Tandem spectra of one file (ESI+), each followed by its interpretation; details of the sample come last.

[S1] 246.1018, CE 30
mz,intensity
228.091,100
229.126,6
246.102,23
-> Losses from the precursor: H2O to 228.091. No confident formula. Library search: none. It comes off at 108 s.

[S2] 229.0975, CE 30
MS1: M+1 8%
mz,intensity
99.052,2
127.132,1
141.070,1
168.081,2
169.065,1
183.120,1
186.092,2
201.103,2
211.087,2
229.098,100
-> Likely formula C13H14N2O3 ([M+H-H2O]+, ion C13H13N2O2+). Another ion of the same compound would help confirm this. It comes off at 106 s.
Peak assignments: 141.070 C11H9+; 168.081 C12H10N+; 169.065 C12H9O+; 186.092 C12H12NO+; 201.103 C12H13N2O+; 211.087 C13H11N2O+; 229.098 precursor

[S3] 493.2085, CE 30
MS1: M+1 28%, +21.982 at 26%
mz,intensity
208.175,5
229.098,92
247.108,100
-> Ion formula probably C26H29N4O6+. It comes off at 106 s.
Peak assignments: 229.098 C13H13N2O2+; 247.108 C13H15N2O3+

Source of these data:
Instrument: Thermo Q Exactive HF hybrid Orbitrap
Preparation in this study: Intestinal content lysed in acetonitrile/methanol/ammonium bicarbonate, protein precipitated with methanol, MTBE liquid-liquid extraction, hydrophilic phase analysed by HILIC ( XBridge BEH Amide) on Q Exactive HF, positive mode.
Study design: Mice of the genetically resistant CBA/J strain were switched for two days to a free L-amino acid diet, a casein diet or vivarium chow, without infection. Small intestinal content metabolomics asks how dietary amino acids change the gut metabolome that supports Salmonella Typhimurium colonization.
Sample metadata: run type: pooled QC; material: Feces; chromatography: HILIC; XBridge BEH Amide (100 x 2.1mm,2.5um)
Project: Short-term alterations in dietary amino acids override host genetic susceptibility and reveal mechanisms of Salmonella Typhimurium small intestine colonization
